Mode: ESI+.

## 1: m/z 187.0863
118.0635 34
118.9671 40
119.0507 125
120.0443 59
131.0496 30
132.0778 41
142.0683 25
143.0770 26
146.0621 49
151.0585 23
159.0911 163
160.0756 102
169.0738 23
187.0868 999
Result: C11H11N2O+; most likely C11H10N2O as [M+H]+. No structure assigned. RT = 348 s

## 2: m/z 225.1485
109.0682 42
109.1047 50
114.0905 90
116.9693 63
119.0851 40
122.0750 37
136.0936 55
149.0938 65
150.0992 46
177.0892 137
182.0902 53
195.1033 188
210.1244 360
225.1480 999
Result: Best ion formula, uncertain: C13H21O3+. RT = 429 s

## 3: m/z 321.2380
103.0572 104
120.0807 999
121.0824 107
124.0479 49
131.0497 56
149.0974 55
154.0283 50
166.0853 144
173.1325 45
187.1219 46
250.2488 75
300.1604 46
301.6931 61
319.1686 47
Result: By mass alone: 120.0807 C8H10N+. Candidate ion formulas, none certain: C15H33N2O5+ (score 0.12, explains 33%). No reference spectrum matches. RT = 566 s

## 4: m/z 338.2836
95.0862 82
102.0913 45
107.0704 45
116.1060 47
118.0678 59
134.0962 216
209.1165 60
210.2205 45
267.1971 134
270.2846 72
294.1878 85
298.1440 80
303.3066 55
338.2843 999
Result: Best ion formula, uncertain: C24H36N+. RT = 633 s

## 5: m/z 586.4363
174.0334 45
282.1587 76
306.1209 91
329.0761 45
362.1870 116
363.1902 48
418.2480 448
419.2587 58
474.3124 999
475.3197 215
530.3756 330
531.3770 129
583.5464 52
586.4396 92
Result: C36H61NO3P+; most likely C36H60NO3P as [M+H]+. No structure assigned. Likely class: Benzene and substituted derivatives. Confidence 0.82. RT = 759 s.
Structure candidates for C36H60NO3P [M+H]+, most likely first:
  CCCCN(CCCC)P(=O)(Oc1ccc(C(C)(C)C)cc1C(C)(C)C)Oc1ccc(C(C)(C)C)cc1C(C)(C)C (in silico) 0.11
  CC(C)(C)c1cc(C(C)(C)C)c(OP(N)(=O)Oc2c(C(C)(C)C)cc(C(C)(C)C)cc2C(C)(C)C)c(C(C)(C)C)c1 (in silico) 0.03
  something else 0.86
Annotated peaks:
  586.4396: C36H61NO3P+ (precursor)
  530.3756: C32H53NO3P+ (loss of C4H8)
  475.3197: C28H46NO3P+•
  474.3124: C28H45NO3P+
  362.1870: C20H29NO3P+

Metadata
Organism or sample type: Cutibacterium acnes
Acquired on: maXis
Sample: strain: KPA171202; material: culture XAD16 extract; method: C18 reversed phase, maXis Q-TOF, ESI positive; extract: methanol-water (4:1); treatment: monoculture; medium: BHI with XAD16; setting: anaerobic
Data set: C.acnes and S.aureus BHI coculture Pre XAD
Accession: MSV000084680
